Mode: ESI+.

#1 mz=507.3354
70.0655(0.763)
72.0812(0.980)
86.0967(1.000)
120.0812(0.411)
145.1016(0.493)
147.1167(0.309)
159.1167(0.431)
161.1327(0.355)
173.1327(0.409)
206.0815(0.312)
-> Small ions: 173.1327 C13H17+, 161.1327 C12H17+, 159.1167 C12H15+, 147.1167 C11H15+, 145.1016 C11H13+, 86.0967 C5H12N+, 72.0812 C4H10N+, 70.0655 C4H8N+. It comes off at 3.3 min.

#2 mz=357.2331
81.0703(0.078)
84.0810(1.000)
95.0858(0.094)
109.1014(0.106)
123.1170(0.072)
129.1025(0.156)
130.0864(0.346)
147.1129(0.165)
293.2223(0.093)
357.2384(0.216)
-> Small ions: 147.1129 C6H15N2O2+, 123.1170 C9H15+, 109.1014 C8H13+, 95.0858 C7H11+, 84.0810 C5H10N+, 81.0703 C6H9+. It comes off at 3.3 min.

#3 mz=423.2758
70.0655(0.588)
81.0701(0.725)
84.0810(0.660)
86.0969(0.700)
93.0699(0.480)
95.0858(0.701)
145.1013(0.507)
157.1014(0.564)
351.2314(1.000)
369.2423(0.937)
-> Small ions: 157.1014 C12H13+, 145.1013 C11H13+, 95.0858 C7H11+, 93.0699 C7H9+, 86.0969 C5H12N+, 84.0810 C5H10N+, 81.0701 C6H9+, 70.0655 C4H8N+. Ranked ion formulas (unconfirmed): C25H35N4O2+, score 0.48. It comes off at 3.3 min.

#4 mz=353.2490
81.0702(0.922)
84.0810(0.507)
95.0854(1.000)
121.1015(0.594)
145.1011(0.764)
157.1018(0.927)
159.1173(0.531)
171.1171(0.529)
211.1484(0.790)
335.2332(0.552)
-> Small ions: 171.1171 C13H15+, 159.1173 C12H15+, 157.1018 C12H13+, 145.1011 C11H13+, 121.1015 C9H13+, 95.0854 C7H11+, 84.0810 C5H10N+, 81.0702 C6H9+. It comes off at 3.4 min.

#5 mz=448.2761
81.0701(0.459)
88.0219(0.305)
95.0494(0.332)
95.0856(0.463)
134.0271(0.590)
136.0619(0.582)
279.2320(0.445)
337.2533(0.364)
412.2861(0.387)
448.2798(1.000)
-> Small ions: 95.0856 C7H11+, 81.0701 C6H9+. It comes off at 3.4 min.

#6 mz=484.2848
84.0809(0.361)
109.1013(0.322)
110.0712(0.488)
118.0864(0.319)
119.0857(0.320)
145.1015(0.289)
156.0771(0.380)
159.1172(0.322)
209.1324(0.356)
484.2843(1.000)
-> Small ions: 159.1172 C12H15+, 145.1015 C11H13+, 119.0857 C9H11+, 118.0864 C5H12NO2+, 110.0712 C5H8N3+, 109.1013 C8H13+, 84.0809 C5H10N+. Ranked ion formulas (unconfirmed): C24H42N3O5S+, score 0.32. It comes off at 3.4 min.

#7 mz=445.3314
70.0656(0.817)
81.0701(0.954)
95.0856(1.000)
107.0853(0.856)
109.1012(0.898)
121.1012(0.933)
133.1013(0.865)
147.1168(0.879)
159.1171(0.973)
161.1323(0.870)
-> Small ions: 161.1323 C12H17+, 159.1171 C12H15+, 147.1168 C11H15+, 133.1013 C10H13+, 121.1012 C9H13+, 109.1012 C8H13+, 107.0853 C8H11+, 95.0856 C7H11+, 81.0701 C6H9+, 70.0656 C4H8N+. It comes off at 3.4 min.

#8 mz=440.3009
81.0701(0.380) [C6H9+]
84.0810(0.416) [C5H10N+]
86.0967(0.492) [C5H12N+]
95.0858(0.375) [C7H11+]
120.0811(0.466)
151.1120(0.400) [C10H15O+]
293.2111(1.000) [C18H29O3+]
351.2342(0.681) [C24H31O2+ (H11NO4 lost)]
369.2454(0.568)
387.2532(0.473) [C24H35O4+ (2 H2O + NH3 lost)]
-> Ion formula probably C24H42NO6+. This ion alone may not settle the call. It comes off at 3.5 min.

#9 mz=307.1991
81.0701(0.051) [C6H9+]
83.0856(0.076) [C6H11+]
122.0965(0.312) [C8H12N+]
126.0915(0.085) [C7H12NO+]
164.1072(0.099) [C10H14NO+]
182.1178(1.000) [C10H16NO2+]
183.1211(0.115)
224.1248(0.054)
247.1806(0.177) [C15H23N2O+ (C2H4O2 lost)]
307.1993(0.086) [precursor]
-> Ion formula probably C17H27N2O3+. It comes off at 3.5 min.

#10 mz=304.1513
81.0700(0.060) [C6H9+]
95.0857(0.067) [C7H11+]
124.0761(0.213) [C7H10NO+]
137.0597(0.086) [C8H9O2+]
175.0757(0.165) [C11H11O2+]
180.1021(1.000) [C10H14NO2+]
181.1052(0.089)
251.1068(0.145)
269.1170(0.518)
270.1211(0.107)
-> Ion formula probably C12H22N3O6+. The call may need more than this one scan. It comes off at 3.5 min.
Possible structures for C12H21N3O6 [M+H]+ (probability): Nicotianamine, NC(CCNC(CCN1CCC1C(=O)O)C(=O)O)C(=O)O (0.30) | other (0.70)

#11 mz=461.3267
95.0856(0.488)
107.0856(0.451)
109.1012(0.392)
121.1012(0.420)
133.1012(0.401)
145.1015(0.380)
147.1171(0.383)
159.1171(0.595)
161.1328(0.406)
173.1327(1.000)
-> Small ions: 173.1327 C13H17+, 161.1328 C12H17+, 159.1171 C12H15+, 147.1171 C11H15+, 145.1015 C11H13+, 133.1012 C10H13+, 121.1012 C9H13+, 109.1012 C8H13+, 107.0856 C8H11+, 95.0856 C7H11+. It comes off at 3.6 min.

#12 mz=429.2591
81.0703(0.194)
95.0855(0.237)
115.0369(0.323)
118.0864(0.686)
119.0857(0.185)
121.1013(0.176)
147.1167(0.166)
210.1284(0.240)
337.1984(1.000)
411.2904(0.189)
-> Small ions: 147.1167 C11H15+, 121.1013 C9H13+, 119.0857 C9H11+, 118.0864 C5H12NO2+, 95.0855 C7H11+, 81.0703 C6H9+. It comes off at 3.6 min.

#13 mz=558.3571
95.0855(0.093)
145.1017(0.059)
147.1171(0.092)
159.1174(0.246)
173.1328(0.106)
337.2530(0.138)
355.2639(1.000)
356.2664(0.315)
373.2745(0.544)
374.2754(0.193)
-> Small ions: 173.1328 C13H17+, 159.1174 C12H15+, 147.1171 C11H15+, 145.1017 C11H13+, 95.0855 C7H11+. It comes off at 3.7 min.

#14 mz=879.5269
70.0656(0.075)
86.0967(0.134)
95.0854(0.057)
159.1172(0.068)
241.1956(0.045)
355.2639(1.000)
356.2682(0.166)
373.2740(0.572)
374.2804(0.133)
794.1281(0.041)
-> Small ions: 159.1172 C12H15+, 95.0854 C7H11+, 86.0967 C5H12N+, 70.0656 C4H8N+. It comes off at 3.7 min.

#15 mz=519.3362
95.0858(0.845) [C7H11+]
107.0855(0.637) [C8H11+]
119.0856(0.643) [C9H11+]
121.1013(0.627) [C9H13+]
147.1169(0.626) [C11H15+]
159.1172(0.690) [C12H15+]
173.1324(0.847) [C13H17+]
175.1483(0.931) [C13H19+]
187.1486(1.000) [C14H19+]
501.3204(0.632) [C30H45O6+ (H2O lost)]
-> Ion formula probably C30H47O7+. It comes off at 3.8 min.

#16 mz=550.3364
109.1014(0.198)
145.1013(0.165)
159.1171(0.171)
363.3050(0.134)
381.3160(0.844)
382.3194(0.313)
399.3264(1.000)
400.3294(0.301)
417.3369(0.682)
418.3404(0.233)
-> Ion formula probably C27H52NO8S+. It comes off at 3.8 min.

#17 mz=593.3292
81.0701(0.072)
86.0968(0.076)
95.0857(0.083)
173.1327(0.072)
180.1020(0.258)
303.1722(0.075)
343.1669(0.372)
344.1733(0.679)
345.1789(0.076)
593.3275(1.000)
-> Small ions: 173.1327 C13H17+, 95.0857 C7H11+, 86.0968 C5H12N+, 81.0701 C6H9+. It comes off at 3.8 min.

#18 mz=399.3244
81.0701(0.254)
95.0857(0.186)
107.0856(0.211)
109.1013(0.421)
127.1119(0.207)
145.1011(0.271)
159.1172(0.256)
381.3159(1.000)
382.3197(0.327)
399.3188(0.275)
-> Losses from the precursor: H2O to 381.3159. Small ions: 159.1172 C12H15+, 145.1011 C11H13+, 109.1013 C8H13+, 107.0856 C8H11+, 95.0857 C7H11+, 81.0701 C6H9+. It comes off at 3.8 min.

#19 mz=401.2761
81.0702(0.079) [C6H9+]
95.0856(0.071) [C7H11+]
107.0859(0.049) [C8H11+]
109.1015(0.043) [C8H13+]
121.1014(0.043) [C9H13+]
159.1172(0.044) [C12H15+]
175.1121(0.073) [C12H15O+]
180.1019(0.057) [C10H14NO2+]
382.3172(0.043)
401.2782(1.000) [precursor]
-> C22H38N2NaO3+; most likely C22H38N2O3 as [M+Na]+. No structure assigned. This ion alone may not settle the call. It comes off at 3.9 min.

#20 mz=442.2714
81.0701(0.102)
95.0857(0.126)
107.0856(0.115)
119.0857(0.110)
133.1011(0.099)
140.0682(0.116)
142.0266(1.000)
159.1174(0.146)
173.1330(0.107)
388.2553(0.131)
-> Small ions: 173.1330 C13H17+, 159.1174 C12H15+, 133.1011 C10H13+, 119.0857 C9H11+, 107.0856 C8H11+, 95.0857 C7H11+, 81.0701 C6H9+. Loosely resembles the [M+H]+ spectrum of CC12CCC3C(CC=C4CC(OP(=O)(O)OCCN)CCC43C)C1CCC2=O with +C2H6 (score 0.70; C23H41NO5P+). It comes off at 3.9 min.

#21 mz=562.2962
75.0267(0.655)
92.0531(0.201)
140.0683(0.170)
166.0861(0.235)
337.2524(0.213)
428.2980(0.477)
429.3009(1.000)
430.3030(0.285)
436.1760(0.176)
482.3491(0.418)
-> Unknown. It comes off at 3.9 min.

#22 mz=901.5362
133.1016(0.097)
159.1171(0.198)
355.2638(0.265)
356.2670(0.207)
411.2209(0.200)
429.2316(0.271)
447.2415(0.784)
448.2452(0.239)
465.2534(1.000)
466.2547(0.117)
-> Small ions: 159.1171 C12H15+, 133.1016 C10H13+. It comes off at 3.9 min.

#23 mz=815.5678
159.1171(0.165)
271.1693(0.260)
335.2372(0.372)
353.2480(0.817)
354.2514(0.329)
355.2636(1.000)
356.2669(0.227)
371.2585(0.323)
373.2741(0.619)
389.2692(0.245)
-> Small ions: 159.1171 C12H15+. It comes off at 4.0 min.

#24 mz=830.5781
245.1535(0.106) [C16H21O2+]
271.1692(0.129) [C18H23O2+]
335.2368(0.292) [C24H31O+]
353.2482(1.000) [C24H33O2+]
354.2519(0.172)
371.2587(0.492) [C24H35O3+]
389.2692(0.682) [C24H37O4+]
390.2725(0.142)
407.2801(0.378) [C24H39O5+]
424.3075(0.152) [C24H42NO5+]
-> [2M+NH4]+ of C24H38O5; a weak lead is CC(CCC(=O)O)C1CCC2C3C(=O)C(O)C4CC(O)CCC4(C)C3CCC12C or something close to it. Class: Steroids and steroid derivatives. This ion alone may not settle the call. It comes off at 4.0 min.

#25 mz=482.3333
59.0497(0.077) [C3H7O+]
75.0267(1.000) [C3H7S+]
92.0530(0.248) [C3H10NS+]
95.0856(0.091) [C7H11+]
133.1012(0.081) [C10H13+]
174.0949(0.087) [C8H16NOS+]
337.2506(0.120)
428.2995(0.230) [C27H42NOS+ (3 H2O lost)]
429.3020(0.097)
446.3110(0.101) [C27H44NO2S+ (2 H2O lost)]
-> [M+H]+ of C27H47NO4S; best candidate, uncertain: CSCCNC(=O)CCC(C)C1CCC2C3C(O)C(O)C4CC(O)CCC4(C)C3CCC12C. Class: Steroids and steroid derivatives. It comes off at 4.1 min.
Possible structures for C27H47NO4S [M+H]+ (probability): CSCCNC(=O)CCC(C)C1CCC2C3C(O)C(O)C4CC(O)CCC4(C)C3CCC12C (0.55) | CSCCNC(=O)CCC(C)C1CCC2C3C(O)CC4CC(O)CCC4(C)C3CC(O)C12C (0.17) | other (0.28)

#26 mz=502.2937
81.0700(0.119) [C6H9+]
95.0858(0.155) [C7H11+]
119.0857(0.114) [C9H11+]
121.1016(0.126) [C9H13+]
133.1013(0.142) [C10H13+]
147.1165(0.116) [C11H15+]
161.1324(0.115) [C12H17+]
173.1322(0.130) [C13H17+]
187.1483(0.124) [C14H19+]
502.2958(1.000) [precursor]
-> C27H45NNaO4S+; most likely C27H45NO4S as [M+Na]+. No structure assigned. This ion alone may not settle the call. It comes off at 4.2 min.

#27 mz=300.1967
69.0703(0.218) [C5H9+]
79.0545(0.282) [C6H7+]
81.0702(0.411) [C6H9+]
89.0600(0.337)
93.0701(0.506) [C7H9+]
95.0857(0.327) [C7H11+]
107.0855(0.328) [C8H11+]
121.1012(0.322) [C9H13+]
163.1484(1.000) [C12H19+]
283.1728(0.527)
-> Ion formula probably C19H26NO2+. It comes off at 4.2 min.

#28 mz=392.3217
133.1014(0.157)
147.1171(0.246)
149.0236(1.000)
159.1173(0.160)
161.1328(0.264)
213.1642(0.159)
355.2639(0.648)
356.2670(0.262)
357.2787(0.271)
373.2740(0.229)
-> Small ions: 161.1328 C12H17+, 159.1173 C12H15+, 147.1171 C11H15+, 133.1014 C10H13+. It comes off at 4.2 min.

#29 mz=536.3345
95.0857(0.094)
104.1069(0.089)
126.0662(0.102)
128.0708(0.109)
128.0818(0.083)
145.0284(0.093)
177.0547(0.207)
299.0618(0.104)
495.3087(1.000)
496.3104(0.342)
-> Small ions: 128.0818 C5H10N3O+, 104.1069 C5H14NO+, 95.0857 C7H11+. It comes off at 4.3 min.

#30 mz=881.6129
149.0963(0.075) [C10H13O+]
159.1171(0.089) [C12H15+]
213.1639(0.077) [C16H21+]
245.1540(0.059) [C16H21O2+]
337.2525(0.064)
355.2638(1.000) [C24H35O2+]
356.2671(0.203)
373.2744(0.431) [C24H37O3+]
374.2776(0.084)
473.3269(0.068)
-> A weak lead: CAR 16:1;O2, C23H43NO6, [2M+Na]+. This ion alone may not settle the call. It comes off at 4.3 min.

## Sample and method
Organism or sample type: Mus musculus
Acquired on: QExactive
Sample: material: feces; strain: DBA/2J; time: 2 weeks
Title: Mouse Paroxetine administration
Keywords: fecal metabolome, paroxetine, mouse
